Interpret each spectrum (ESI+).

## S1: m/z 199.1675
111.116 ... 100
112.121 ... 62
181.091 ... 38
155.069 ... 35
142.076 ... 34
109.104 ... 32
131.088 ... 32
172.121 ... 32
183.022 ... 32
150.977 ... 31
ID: Tentative composition C12H23O2+. This scan alone may not settle the call. Observed at 307 s.

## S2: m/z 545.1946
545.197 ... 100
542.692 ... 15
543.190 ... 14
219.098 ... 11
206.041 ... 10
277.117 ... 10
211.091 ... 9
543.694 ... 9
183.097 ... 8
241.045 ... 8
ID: Tentative composition C26H34NaO11+. Another ion of the same compound would help confirm this. Observed at 163 s.

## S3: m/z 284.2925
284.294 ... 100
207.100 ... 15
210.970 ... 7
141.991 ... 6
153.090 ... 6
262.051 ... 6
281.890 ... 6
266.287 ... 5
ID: Tentative composition C18H38NO+. This scan alone may not settle the call. Observed at 513 s.

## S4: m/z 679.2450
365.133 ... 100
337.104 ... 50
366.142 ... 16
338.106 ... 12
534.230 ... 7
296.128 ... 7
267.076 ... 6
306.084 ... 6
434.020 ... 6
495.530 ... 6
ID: Tentative composition C35H35N8O5S+. Observed at 26 s.
Structure candidates for C35H34N8O5S [M+H]+, most likely first: [C-]#[N+]C(=Cc1cc2c(s1)-c1ccc(N(C)CCOC(=O)NCc3ccc(COc4nc(N)nc5nc[nH]c45)cc3)cc1C2(C)C)C(=O)OC, p=35% | COC(=O)C(C#N)=Cc1cc2c(s1)-c1ccc(N(C)CCOC(=O)NCc3ccc(COc4nc(N)nc5nc[nH]c45)cc3)cc1C2(C)C, p=8% | other, p=57%

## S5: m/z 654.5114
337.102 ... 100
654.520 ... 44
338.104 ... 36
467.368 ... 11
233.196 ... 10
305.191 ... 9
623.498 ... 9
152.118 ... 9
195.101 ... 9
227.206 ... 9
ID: Tentative composition C34H72NO10+. This scan alone may not settle the call. Observed at 503 s.

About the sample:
Organism or sample type: Homo sapiens
Acquired on: maXis
Study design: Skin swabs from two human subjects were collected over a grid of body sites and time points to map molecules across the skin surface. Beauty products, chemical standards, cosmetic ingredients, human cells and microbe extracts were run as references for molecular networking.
This injection: material: skin swab
Project: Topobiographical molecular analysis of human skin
